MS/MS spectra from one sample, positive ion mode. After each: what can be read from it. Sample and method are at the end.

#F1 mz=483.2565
**dominant** 123.0416 [C5H8NaO2+] 483.2552 [precursor]
**minor** 59.0497 [C3H7O+] 89.0597 [C4H9O2+] 93.0703 [C7H9+] 95.0162 101.0599 [C5H9O2+] 105.0333 [C7H5O+] 138.0257 149.0593 [C9H9O2+] 167.0681 [C7H12NaO3+] 267.1192 [C12H20NaO5+]
Annotation: Best ion formula, uncertain: C23H40NaO9+. This ion alone may not settle the call. Confidence 0.61. tR 3.9 min.

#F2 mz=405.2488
**dominant** 81.0702 [C6H9+] 83.0856 [C6H11+] 97.1010 [C7H13+] 107.0855 [C8H11+] 125.0959 [C8H13O+] 127.1119 [C8H15O+] 149.0595 [C9H9O2+] 387.2331
**major** 55.0548 [C4H7+] 89.0595 [C4H9O2+] 99.0438 [C5H7O2+] 105.0699 [C8H9+] 121.0653 [C8H9O+] 123.0806 [C8H11O+] 129.9053 147.0806 [C10H11O+] 149.0965 [C10H13O+] 167.0698 [C9H11O3+] 189.1127 [C9H17O4+] 245.1397 324.3111 361.1235
Annotation: Best ion formula, uncertain: C20H37O8+. tR 3.9 min.

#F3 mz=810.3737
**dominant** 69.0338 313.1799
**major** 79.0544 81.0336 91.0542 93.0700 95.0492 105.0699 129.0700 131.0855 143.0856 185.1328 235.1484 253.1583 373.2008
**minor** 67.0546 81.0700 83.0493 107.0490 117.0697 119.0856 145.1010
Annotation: By mass alone: 145.1010 C11H13+, 143.0856 C11H11+, 131.0855 C10H11+, 129.0700 C10H9+, 119.0856 C9H11+, 117.0697 C9H9+, 107.0490 C7H7O+, 105.0699 C8H9+, 95.0492 C6H7O+, 93.0700 C7H9+, 91.0542 C7H7+, 83.0493 C5H7O+, 81.0700 C6H9+, 81.0336 C5H5O+, 79.0544 C6H7+, 69.0338 C4H5O+, 67.0546 C5H7+. tR 3.9 min.

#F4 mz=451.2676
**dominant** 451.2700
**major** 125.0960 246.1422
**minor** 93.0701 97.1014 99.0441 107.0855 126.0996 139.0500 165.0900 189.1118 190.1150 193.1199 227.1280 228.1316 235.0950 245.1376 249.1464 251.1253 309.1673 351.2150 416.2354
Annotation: By mass alone: 139.0500 C6H7N2O2+, 125.0960 C8H13O+, 107.0855 C8H11+, 99.0441 C5H7O2+, 97.1014 C7H13+, 93.0701 C7H9+. tR 3.9 min.

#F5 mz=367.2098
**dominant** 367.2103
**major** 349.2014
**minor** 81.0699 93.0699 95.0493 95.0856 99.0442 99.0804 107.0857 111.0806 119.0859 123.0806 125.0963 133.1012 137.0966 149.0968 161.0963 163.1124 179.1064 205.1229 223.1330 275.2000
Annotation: By mass alone: 133.1012 C10H13+, 125.0963 C8H13O+, 123.0806 C8H11O+, 119.0859 C9H11+, 111.0806 C7H11O+, 107.0857 C8H11+, 99.0804 C6H11O+, 99.0442 C5H7O2+, 95.0856 C7H11+, 95.0493 C6H7O+, 93.0699 C7H9+, 81.0699 C6H9+. tR 3.9 min.

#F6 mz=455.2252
**dominant** 455.2248 [precursor]
**major** 211.0940 [C9H16NaO4+] 267.1203 [C12H20NaO5+ (C9H16O4 lost)]
**minor** 125.0961 [C8H13O+] 189.1118 [C9H17O4+] 245.1378 [C12H21O5+]
**trace** 69.0703 [C5H9+] 83.0856 [C6H11+] 97.1009 [C7H13+] 105.0700 [C8H9+] 107.0857 [C8H11+] 111.0804 [C7H11O+] 119.0857 [C9H11+] 165.0905 [C10H13O2+]
Annotation: Best ion formula, uncertain: C21H36NaO9+. tR 4.0 min.

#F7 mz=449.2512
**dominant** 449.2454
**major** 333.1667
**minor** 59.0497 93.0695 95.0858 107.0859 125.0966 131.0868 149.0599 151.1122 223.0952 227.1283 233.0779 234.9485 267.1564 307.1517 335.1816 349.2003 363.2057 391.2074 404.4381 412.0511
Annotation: By mass alone: 151.1122 C10H15O+, 125.0966 C8H13O+, 107.0859 C8H11+, 95.0858 C7H11+, 93.0695 C7H9+, 59.0497 C3H7O+. tR 4.0 min.

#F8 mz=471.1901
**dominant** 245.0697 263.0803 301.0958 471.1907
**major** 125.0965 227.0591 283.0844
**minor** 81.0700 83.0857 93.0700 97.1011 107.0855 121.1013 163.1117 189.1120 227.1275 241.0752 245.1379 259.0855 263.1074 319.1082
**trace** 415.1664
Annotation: By mass alone: 163.1117 C11H15O+, 125.0965 C8H13O+, 121.1013 C9H13+, 107.0855 C8H11+, 97.1011 C7H13+, 93.0700 C7H9+, 83.0857 C6H11+, 81.0700 C6H9+. Tentative formulas, best first: C20H31N4O7S+ (100% of fragment height). tR 4.0 min.

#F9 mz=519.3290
**dominant** 519.3279 [precursor]
**minor** 67.0546 [C5H7+] 89.0599 124.0347 125.0961 [C8H13O+] 152.0238 165.0925 203.1433 [C14H19O+] 272.9185 297.2188 [C19H30NaO+] 363.2097 403.2051 414.9419 501.3156
Annotation: Best ion formula, uncertain: C28H48NaO7+. Confidence 0.54. tR 4.0 min.

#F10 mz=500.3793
**dominant** 59.0496 [C3H7O+]
**major** 117.0910 [C6H13O2+]
**minor** 57.0340 [C3H5O+] 175.1330 [C9H19O3+]
Annotation: Likely PPG (8), CC(O)COC(C)COC(C)COC(C)COC(C)COC(C)COC(C)COC(C)CO (C24H50O9, [M+NH4]+). Confidence 0.72. tR 4.0 min.
Chance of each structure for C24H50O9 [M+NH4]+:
- 0.72 PPG (8), CC(O)COC(C)COC(C)COC(C)COC(C)COC(C)COC(C)COC(C)CO
- 0.06 CC(O)COC(C)COC(C)COC(C)COCC(C)OCC(C)OCC(C)OCC(C)O
- 0.22 none of these

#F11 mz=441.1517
**dominant** 441.1527 [precursor]
**minor** 55.0548 [C4H7+] 67.0544 [C5H7+] 79.0546 [C6H7+] 81.0700 [C6H9+] 83.0857 [C6H11+] 93.0701 [C7H9+] 95.0493 [C6H7O+] 95.0854 [C7H11+] 97.1013 [C7H13+] 105.0697 [C8H9+] 107.0855 [C8H11+] 119.0850 [C9H11+] 125.0963 [C8H13O+] 131.0848 [C10H11+] 133.1009 [C10H13+] 161.0597 [C10H9O2+] 161.0963 [C11H13O+] 225.1110
**trace** 69.0705 [C5H9+] 91.0542 [C7H7+] 151.0750 [C9H11O2+]
Annotation: Ion C22H26NaO8+, likely [M+Na]+ of C22H26O8; structure open. This scan alone may not settle the call. Confidence 0.79. tR 4.0 min.
Chance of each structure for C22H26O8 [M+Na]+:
- 0.24 syringaresinol, COc1cc(C2OCC3C(c4cc(OC)c(O)c(OC)c4)OCC23)cc(OC)c1O
- 0.76 none of these

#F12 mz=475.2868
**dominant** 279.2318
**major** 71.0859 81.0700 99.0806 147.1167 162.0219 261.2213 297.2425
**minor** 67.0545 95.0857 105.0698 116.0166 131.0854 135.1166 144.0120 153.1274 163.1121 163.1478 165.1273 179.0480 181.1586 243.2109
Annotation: By mass alone: 165.1273 C11H17O+, 163.1478 C12H19+, 163.1121 C11H15O+, 153.1274 C10H17O+, 147.1167 C11H15+, 135.1166 C10H15+, 131.0854 C10H11+, 105.0698 C8H9+, 99.0806 C6H11O+, 95.0857 C7H11+, 81.0700 C6H9+, 71.0859 C5H11+, 67.0545 C5H7+. Tentative formulas, best first: C28H43O4S+ (87% of fragment height). tR 4.0 min.

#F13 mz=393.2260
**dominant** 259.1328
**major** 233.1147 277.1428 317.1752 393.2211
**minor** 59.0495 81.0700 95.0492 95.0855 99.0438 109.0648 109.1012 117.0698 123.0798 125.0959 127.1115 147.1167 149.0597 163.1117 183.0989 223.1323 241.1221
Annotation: By mass alone: 163.1117 C11H15O+, 127.1115 C8H15O+, 125.0959 C8H13O+, 117.0698 C9H9+, 109.1012 C8H13+, 109.0648 C7H9O+, 95.0855 C7H11+, 95.0492 C6H7O+, 81.0700 C6H9+, 59.0495 C3H7O+. tR 4.0 min.

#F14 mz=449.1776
**dominant** 449.1779 [precursor]
**major** 193.1199 [C10H18NaO2+]
**minor** 123.0420 [C5H8NaO2+] 191.1037 [C10H16NaO2+] 249.1099 [C12H18NaO4+] 249.1474 307.1528 333.0949 [C15H18NaO7+ (C6H12O2 lost)] 333.1662 [C17H26NaO5+ (C4H4O4 lost)] 349.1990 [C18H30NaO5+ (C3O4 lost)]
**trace** 55.0184 [C3H3O+] 93.0698 [C7H9+] 95.0854 [C7H11+] 101.0597 [C5H9O2+] 107.0858 [C8H11+] 109.0641 [C7H9O+] 109.1005 [C8H13+] 121.0646 [C8H9O+] 125.0961 [C8H13O+] 163.1118 [C11H15O+] 209.1152 [C10H18NaO3+] 279.1577
Annotation: Best ion formula, uncertain: C21H30NaO9+. Confidence 0.80. tR 4.0 min.

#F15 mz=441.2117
**dominant** 95.0492 [C6H7O+] 117.0698 [C9H9+] 143.0855 [C11H11+] 201.1272 [C14H17O+]
**major** 91.0543 [C7H7+] 121.0648 [C8H9O+] 129.0699 [C10H9+] 131.0854 [C10H11+] 155.0853 [C12H11+] 159.1169 [C12H15+] 183.1166 [C14H15+]
**minor** 67.0546 [C5H7+] 71.0494 [C4H7O+] 79.0544 [C6H7+] 81.0700 [C6H9+] 93.0698 [C7H9+] 97.1013 [C7H13+] 105.0699 [C8H9+] 107.0855 [C8H11+] 118.0778 157.1012 [C12H13+] 168.0930
Annotation: Ion C22H33O9+, likely [M+H]+ of C22H32O9; structure open. Confidence 0.86. tR 4.1 min.

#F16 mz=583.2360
**dominant** 95.0491 [C6H7O+] 143.0856 [C11H11+] 201.1273 [C14H17O+] 523.2161 583.2357 [precursor]
**major** 117.0697 [C9H9+] 131.0852 [C10H11+] 155.0853 [C12H11+] 159.1169 [C12H15+] 183.1167 [C14H15+] 283.1302 [C16H20NaO3+] 343.1516 [C18H24NaO5+] 403.1712 463.1939 [C22H32NaO9+ (C4H8O4 lost)]
**minor** 67.0546 [C5H7+] 79.0545 [C6H7+] 81.0700 [C6H9+] 83.0492 [C5H7O+] 91.0544 [C7H7+] 93.0698 [C7H9+] 128.0620 [C10H8+•] 157.1014 [C12H13+]
Annotation: Best ion formula, uncertain: C26H40NaO13+. Confidence 0.74. tR 4.1 min.

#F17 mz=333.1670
**dominant** 333.1670 [precursor]
**trace** 60.0448 69.0699 [C5H9+] 81.0699 [C6H9+] 87.9450 93.0699 [C7H9+] 93.9994 95.0496 [C6H7O+] 95.0854 [C7H11+] 99.0442 [C5H7O2+] 109.1011 [C8H13+] 119.0853 [C9H11+] 315.1925
Annotation: Best ion formula, uncertain: C17H26NaO5+. Confidence 0.55. tR 4.1 min.

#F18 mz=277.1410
**dominant** 277.1410 [precursor]
**major** 67.0546 [C5H7+] 79.0544 [C6H7+ (C8H15NaO4 lost)] 81.0700 [C6H9+ (C8H13NaO4 lost)] 93.0699 [C7H9+ (C7H13NaO4 lost)] 95.0855 [C7H11+ (C7H11NaO4 lost)] 107.0854 [C8H11+ (C6H11NaO4 lost)] 121.1010 [C9H13+ (C5H9NaO4 lost)] 135.1166 [C10H15+ (C4H7NaO4 lost)] 149.1325 [C11H17+ (C3H5NaO4 lost)]
**minor** 69.0701 [C5H9+] 91.0542 [C7H7+ (C7H15NaO4 lost)] 105.0700 [C8H9+ (C6H13NaO4 lost)] 109.1012 [C8H13+ (C6H9NaO4 lost)] 111.0803 [C7H11O+ (C7H11NaO3 lost)] 119.0851 [C9H11+ (C5H11NaO4 lost)] 133.1010 [C10H13+ (C4H9NaO4 lost)] 147.1166 [C11H15+ (C3H7NaO4 lost)] 151.1125 [C10H15O+ (C4H7NaO3 lost)] 163.1117 [C11H15O+ (C3H7NaO3 lost)] 259.1696 259.2045
Annotation: Ion C14H22NaO4+, likely [M+Na]+ of C14H22O4; structure open. Confidence 0.88. tR 4.1 min.

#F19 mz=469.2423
**dominant** 97.1012 [C7H13+] 125.0960 [C8H13O+] 469.2420 [precursor]
**major** 107.0854 [C8H11+] 133.1012 [C10H13+] 189.1119 [C9H17O4+] 225.1116 [C12H17O4+] 227.1280 [C12H19O4+]
**minor** 67.0546 [C5H7+] 79.0544 [C6H7+] 81.0701 [C6H9+] 83.0857 [C6H11+] 95.0855 [C7H11+] 105.0698 [C8H9+] 109.1011 [C8H13+] 135.0803 [C9H11O+] 151.1119 [C10H15O+] 161.0960 [C11H13O+] 179.1070 [C11H15O2+] 189.0915 [C12H13O2+] 211.0944 281.1358
Annotation: Best ion formula, uncertain: C24H37O9+. Confidence 0.57. tR 4.1 min.

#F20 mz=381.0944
**dominant** 233.0784 [C11H14NaO4+ (C8H4O3 lost)] 381.0941 [precursor]
**major** 95.0491 [C6H7O+]
**minor** 81.0698 [C6H9+] 91.0540 [C7H7+] 93.0698 [C7H9+] 95.0853 [C7H11+] 105.0698 [C8H9+] 107.0854 [C8H11+] 117.0697 [C9H9+] 119.0858 [C9H11+] 121.0648 [C8H9O+] 131.0855 [C10H11+] 143.0856 [C11H11+] 155.0860 [C12H11+] 157.1011 [C12H13+] 159.0797 [C11H11O+] 159.1172 [C12H15+] 183.1167 [C14H15+ (C5H3NaO7 lost)] 191.1068 [C12H15O2+ (C7H3NaO5 lost)] 201.1272 321.1682
Annotation: Ion C19H18NaO7+, likely [M+Na]+ of C19H18O7; structure open. This scan alone may not settle the call. Confidence 0.72. tR 4.1 min.

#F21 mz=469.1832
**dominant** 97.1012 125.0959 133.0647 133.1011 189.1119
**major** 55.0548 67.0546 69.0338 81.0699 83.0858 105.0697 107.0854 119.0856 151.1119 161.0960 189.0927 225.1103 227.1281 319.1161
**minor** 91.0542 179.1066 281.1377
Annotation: By mass alone: 151.1119 C10H15O+, 133.1011 C10H13+, 125.0959 C8H13O+, 119.0856 C9H11+, 107.0854 C8H11+, 105.0697 C8H9+, 97.1012 C7H13+, 91.0542 C7H7+, 83.0858 C6H11+, 81.0699 C6H9+, 69.0338 C4H5O+, 67.0546 C5H7+. Tentative formulas, best first: C24H30NaO8+ (92% of fragment height). tR 4.1 min.

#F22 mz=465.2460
**dominant** 149.0233 [C8H5O3+] 149.0596 [C9H9O2+] 150.0630
**major** 89.0597 [C4H9O2+] 150.0267 193.0857 [C11H13O3+] 249.1094 [C12H18NaO4+] 465.2394
**minor** 90.0627 105.0334 [C7H5O+] 106.0368 194.0891
Annotation: Ion C23H38NaO8+, likely [M+Na]+ of C23H38O8; structure open. This scan alone may not settle the call. Confidence 0.78. tR 4.2 min.

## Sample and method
Source: Homo sapiens
Mass spectrometer: Q Exactive
Preparation in this study: Dry swabs extracted with ethanol-water or methanol-water, with sulfa drug internal standards; reverse-phase C18 LC-MS on Q Exactive, positive electrospray.
This injection: material: skin swab; method: C18 reverse phase, positive ESI, Q Exactive; time: day 7; extract: ethanol-water (1:1); clinical group: Staphylococcus aureus device infection; treatment: bacteriophage therapy with antibiotics
Dataset: Bacteriophage
Repository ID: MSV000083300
